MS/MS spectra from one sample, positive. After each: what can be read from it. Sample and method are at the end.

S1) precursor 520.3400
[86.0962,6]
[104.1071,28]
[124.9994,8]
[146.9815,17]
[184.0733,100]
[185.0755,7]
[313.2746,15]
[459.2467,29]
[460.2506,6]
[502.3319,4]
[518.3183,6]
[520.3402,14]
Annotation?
Tentatively the lipid LPC 18:2 (C26H50NO7P, [M+H]+). Confidence 0.54. tR 7.0 min.
Peak formulas, by exact mass: 86.0962 C5H12N+; 104.1071 C5H14NO+; 124.9994 C2H6O4P+; 184.0733 C5H15NO4P+; 313.2746 C19H37O3+; 520.3402 C26H51NO7P+ (precursor)

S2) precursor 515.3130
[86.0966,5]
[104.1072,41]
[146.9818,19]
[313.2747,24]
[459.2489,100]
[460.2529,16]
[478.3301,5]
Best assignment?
Precursor loses C4H8 to 459.2489. Fragments with one fitting formula: 104.1072 C5H14NO+, 86.0966 C5H12N+. tR 7.1 min.

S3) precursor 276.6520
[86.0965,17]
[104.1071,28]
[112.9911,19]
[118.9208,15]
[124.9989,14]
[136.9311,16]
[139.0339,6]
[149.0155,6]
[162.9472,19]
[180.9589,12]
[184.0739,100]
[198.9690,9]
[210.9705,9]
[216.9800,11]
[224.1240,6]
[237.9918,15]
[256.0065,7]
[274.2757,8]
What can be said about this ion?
Unassigned. tR 7.1 min.

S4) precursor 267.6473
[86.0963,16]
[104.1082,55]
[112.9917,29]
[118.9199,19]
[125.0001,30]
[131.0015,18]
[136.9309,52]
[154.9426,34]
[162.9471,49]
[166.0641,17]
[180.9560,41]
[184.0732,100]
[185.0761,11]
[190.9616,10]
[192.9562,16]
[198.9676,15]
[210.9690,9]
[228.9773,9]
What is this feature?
Not annotated. tR 7.1 min.

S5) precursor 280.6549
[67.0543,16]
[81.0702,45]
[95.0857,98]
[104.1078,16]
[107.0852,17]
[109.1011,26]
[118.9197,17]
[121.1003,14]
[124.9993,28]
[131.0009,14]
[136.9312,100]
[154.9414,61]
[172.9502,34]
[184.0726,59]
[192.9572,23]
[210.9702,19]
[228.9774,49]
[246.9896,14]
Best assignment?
Reads as inorganic or metal-containing ion. This scan alone may not settle the call. Confidence 0.78. tR 7.1 min.

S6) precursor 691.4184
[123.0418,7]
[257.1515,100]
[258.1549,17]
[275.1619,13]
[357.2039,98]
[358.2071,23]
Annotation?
Tentative composition C40H60NaO8+. Class: Prenol lipids. Confidence 0.82. tR 7.1 min.
Peak formulas, by exact mass: 123.0418 C5H8NaO2+; 257.1515 C15H22NaO2+; 275.1619 C15H24NaO3+; 357.2039 C20H30NaO4+

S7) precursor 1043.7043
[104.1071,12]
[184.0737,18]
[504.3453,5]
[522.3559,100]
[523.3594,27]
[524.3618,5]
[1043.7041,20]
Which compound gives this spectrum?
Composition C52H105N2O14P2+; not identified further. Some main peaks are unassigned, so the spectrum may be mixed. tR 7.2 min.

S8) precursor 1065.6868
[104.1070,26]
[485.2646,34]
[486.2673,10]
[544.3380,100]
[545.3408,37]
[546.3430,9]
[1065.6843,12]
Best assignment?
Composition C52H104N2NaO14P2+; not identified further. Some main peaks are unassigned, so the spectrum may be mixed. tR 7.2 min.

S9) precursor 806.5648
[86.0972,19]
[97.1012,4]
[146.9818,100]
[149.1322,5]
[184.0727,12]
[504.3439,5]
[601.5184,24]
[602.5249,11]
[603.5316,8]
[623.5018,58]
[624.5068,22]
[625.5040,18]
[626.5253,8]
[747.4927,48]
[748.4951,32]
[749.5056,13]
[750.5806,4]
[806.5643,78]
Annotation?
Tentative composition C44H82NNaO8P+. Class: Glycerophospholipids. Confidence 0.74. tR 7.8 min.
Peak formulas, by exact mass: 86.0972 C5H12N+; 97.1012 C7H13+; 146.9818 C2H5NaO4P+; 149.1322 C11H17+; 603.5316 C37H72NaO4+; 747.4927 C41H73NaO8P+; 806.5643 C44H82NNaO8P+ (precursor)

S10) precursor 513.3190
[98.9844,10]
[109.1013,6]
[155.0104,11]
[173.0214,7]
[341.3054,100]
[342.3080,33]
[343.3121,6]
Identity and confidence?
Tentatively the lipid LPG 18:0 (C24H49O9P, [M+H]+). Confidence 0.69. tR 7.9 min.
Peak formulas, by exact mass: 98.9844 H4O4P+; 109.1013 C8H13+; 155.0104 C3H8O5P+; 173.0214 C3H10O6P+; 341.3054 C21H41O3+

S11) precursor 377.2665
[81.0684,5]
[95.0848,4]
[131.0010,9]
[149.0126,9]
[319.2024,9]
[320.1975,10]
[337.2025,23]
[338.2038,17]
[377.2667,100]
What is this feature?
Composition C21H38NaO4+; not identified further. Another ion of the same compound would help confirm this. tR 8.2 min.

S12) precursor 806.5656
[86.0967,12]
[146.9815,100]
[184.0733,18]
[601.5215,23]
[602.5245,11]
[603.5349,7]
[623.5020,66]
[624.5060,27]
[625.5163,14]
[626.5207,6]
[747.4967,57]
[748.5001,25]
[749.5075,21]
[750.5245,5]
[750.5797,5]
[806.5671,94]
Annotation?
Tentative composition C44H82NNaO8P+. Class: Glycerophospholipids. Confidence 0.74. tR 8.3 min.
Peak formulas, by exact mass: 86.0967 C5H12N+; 146.9815 C2H5NaO4P+; 601.5215 C42H67NO+•; 603.5349 C39H71O4+; 749.5075 C41H75NaO8P+

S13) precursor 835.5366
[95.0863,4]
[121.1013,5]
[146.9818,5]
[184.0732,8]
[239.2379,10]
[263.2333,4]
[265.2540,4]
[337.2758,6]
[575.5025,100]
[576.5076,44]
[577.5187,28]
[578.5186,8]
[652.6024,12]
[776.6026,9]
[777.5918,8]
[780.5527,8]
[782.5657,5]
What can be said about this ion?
Tentatively the lipid PI 34:2 (C43H79O13P, [M+H]+). Confidence 0.62. tR 8.3 min.
Peak formulas, by exact mass: 95.0863 C7H11+; 121.1013 C9H13+; 575.5025 C37H67O4+; 577.5187 C37H69O4+

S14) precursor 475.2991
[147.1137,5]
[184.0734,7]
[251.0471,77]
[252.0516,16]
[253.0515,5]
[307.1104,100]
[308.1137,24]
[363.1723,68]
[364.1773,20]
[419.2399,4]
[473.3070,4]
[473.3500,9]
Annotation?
Likely formula C28H43O4P ([M+H]+, ion C28H44O4P+). tR 8.4 min.

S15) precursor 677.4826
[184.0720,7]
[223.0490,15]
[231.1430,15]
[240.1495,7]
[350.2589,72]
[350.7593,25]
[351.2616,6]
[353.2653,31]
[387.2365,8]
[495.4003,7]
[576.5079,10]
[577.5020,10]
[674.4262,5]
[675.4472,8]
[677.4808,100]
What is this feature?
Tentative composition C34H70NaO11+. Another ion of the same compound would help confirm this. Confidence 0.62. tR 8.5 min.
Peak formulas, by exact mass: 353.2653 C19H38NaO4+; 387.2365 C18H36NaO7+; 495.4003 C28H56NaO5+; 677.4808 C34H70NaO11+ (precursor)

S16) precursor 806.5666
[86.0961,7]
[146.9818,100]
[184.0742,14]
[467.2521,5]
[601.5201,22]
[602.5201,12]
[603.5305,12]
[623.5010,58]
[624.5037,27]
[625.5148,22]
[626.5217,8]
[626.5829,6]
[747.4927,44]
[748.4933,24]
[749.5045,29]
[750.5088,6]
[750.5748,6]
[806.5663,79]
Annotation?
Tentative composition C44H82NNaO8P+. Class: Glycerophospholipids. Confidence 0.74. tR 8.9 min.
Peak formulas, by exact mass: 86.0961 C5H12N+; 146.9818 C2H5NaO4P+; 184.0742 C5H15NO4P+; 467.2521 C23H41NaO6P+; 601.5201 C39H69O4+; 603.5305 C37H72NaO4+; 626.5829 C40H77NNaO2+; 747.4927 C41H73NaO8P+; 750.5748 C42H82NNaO6P+

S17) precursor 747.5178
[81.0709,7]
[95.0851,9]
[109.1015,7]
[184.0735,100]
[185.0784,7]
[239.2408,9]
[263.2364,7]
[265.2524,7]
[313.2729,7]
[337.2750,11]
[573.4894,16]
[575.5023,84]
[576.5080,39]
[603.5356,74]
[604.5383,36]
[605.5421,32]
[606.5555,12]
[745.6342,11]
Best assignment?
Fragments with one fitting formula: 109.1015 C8H13+, 95.0851 C7H11+. tR 8.9 min.

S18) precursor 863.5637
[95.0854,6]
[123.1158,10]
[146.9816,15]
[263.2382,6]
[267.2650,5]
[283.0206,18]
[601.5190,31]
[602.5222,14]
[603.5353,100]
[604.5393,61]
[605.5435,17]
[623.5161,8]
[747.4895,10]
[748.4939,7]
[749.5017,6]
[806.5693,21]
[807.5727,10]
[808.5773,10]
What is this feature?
Likely the lipid PI 36:2 (C45H83O13P, [M+H]+). Another ion of the same compound would help confirm this. Confidence 0.86. tR 9.0 min.
Peak formulas, by exact mass: 95.0854 C7H11+; 123.1158 C9H15+; 283.0206 C8H12O9P+; 601.5190 C39H69O4+; 603.5353 C39H71O4+; 623.5161 C38H72O4P+

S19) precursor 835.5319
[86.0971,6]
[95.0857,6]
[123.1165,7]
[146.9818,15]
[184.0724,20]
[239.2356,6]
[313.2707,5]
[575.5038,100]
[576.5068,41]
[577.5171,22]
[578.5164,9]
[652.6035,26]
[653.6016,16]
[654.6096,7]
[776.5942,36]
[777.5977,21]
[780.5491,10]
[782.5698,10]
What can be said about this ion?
Likely formula C43H79O13P ([M+H]+, ion C43H80O13P+). tR 9.0 min.

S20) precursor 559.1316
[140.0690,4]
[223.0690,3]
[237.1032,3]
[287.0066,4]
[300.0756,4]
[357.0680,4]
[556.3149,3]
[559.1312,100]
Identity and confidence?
Reads as siloxane background ion. This scan alone may not settle the call. Confidence 0.93. tR 9.0 min.

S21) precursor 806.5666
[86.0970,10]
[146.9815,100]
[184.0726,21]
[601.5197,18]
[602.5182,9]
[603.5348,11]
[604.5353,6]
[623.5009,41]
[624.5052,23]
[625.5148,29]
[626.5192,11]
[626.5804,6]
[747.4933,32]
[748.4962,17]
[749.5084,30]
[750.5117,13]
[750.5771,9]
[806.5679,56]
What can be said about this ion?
Tentative composition C44H82NNaO8P+. Class: Glycerophospholipids. Confidence 0.74. tR 9.4 min.
Peak formulas, by exact mass: 86.0970 C5H12N+; 146.9815 C2H5NaO4P+; 601.5197 C39H69O4+; 603.5348 C39H71O4+; 747.4933 C41H73NaO8P+; 749.5084 C41H75NaO8P+; 806.5679 C44H82NNaO8P+ (precursor)

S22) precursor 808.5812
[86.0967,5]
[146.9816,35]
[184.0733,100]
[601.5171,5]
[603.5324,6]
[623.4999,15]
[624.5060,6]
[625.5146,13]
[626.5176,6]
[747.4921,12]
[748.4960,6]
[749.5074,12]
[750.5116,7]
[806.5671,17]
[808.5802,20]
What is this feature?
Tentatively the lipid PC 38:5 (C46H82NO8P, [M+H]+). Confidence 0.54. tR 9.5 min.
Peak formulas, by exact mass: 86.0967 C5H12N+; 184.0733 C5H15NO4P+; 601.5171 C39H69O4+; 603.5324 C39H71O4+; 623.4999 C34H72O7P+; 625.5146 C34H74O7P+; 808.5802 C46H83NO8P+ (precursor)

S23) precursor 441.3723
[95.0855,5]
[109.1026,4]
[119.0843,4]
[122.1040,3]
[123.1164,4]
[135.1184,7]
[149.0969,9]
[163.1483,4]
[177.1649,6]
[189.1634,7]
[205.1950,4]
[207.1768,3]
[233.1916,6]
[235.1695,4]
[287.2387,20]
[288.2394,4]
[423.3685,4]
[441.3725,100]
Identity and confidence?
Composition C30H49O2+; not identified further. This scan alone may not settle the call. tR 9.5 min.

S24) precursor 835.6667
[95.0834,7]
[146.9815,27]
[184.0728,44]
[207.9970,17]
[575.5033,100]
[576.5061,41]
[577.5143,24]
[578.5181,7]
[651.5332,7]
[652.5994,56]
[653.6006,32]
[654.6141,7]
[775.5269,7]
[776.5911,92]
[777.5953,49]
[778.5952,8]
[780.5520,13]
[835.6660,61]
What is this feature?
Likely the lipid SM 42:2;O2 (C47H93N2O6P, [M+Na]+). Confidence 0.89. tR 9.5 min.
Peak formulas, by exact mass: 146.9815 C2H5NaO4P+; 207.9970 C3H8NNaO6P+; 652.5994 C42H79NNaO2+; 654.6141 C42H81NNaO2+; 776.5911 C44H84NNaO6P+; 835.6660 C47H93N2NaO6P+ (precursor)

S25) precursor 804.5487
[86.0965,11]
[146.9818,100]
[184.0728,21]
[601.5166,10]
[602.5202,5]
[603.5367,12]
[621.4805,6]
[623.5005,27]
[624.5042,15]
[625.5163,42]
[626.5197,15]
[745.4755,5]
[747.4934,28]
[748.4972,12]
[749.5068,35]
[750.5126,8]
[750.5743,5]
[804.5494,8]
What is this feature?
Tentative composition C44H80NNaO8P+. Class: Glycerophospholipids. Confidence 0.51. tR 9.6 min.
Peak formulas, by exact mass: 86.0965 C5H12N+; 146.9818 C2H5NaO4P+; 745.4755 C41H71NaO8P+; 747.4934 C41H73NaO8P+; 749.5068 C41H75NaO8P+; 804.5494 C44H80NNaO8P+ (precursor)

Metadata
Source given for the study: food metagenome
Mass spectrometer: maXis
Study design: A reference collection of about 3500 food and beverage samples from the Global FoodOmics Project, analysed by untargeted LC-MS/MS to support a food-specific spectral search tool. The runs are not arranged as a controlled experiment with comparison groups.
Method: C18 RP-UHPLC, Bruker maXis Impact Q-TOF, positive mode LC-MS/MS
Material: food and beverage
Extract: ethanol
Project: Global Foodomics dataset 3500
Keywords: food
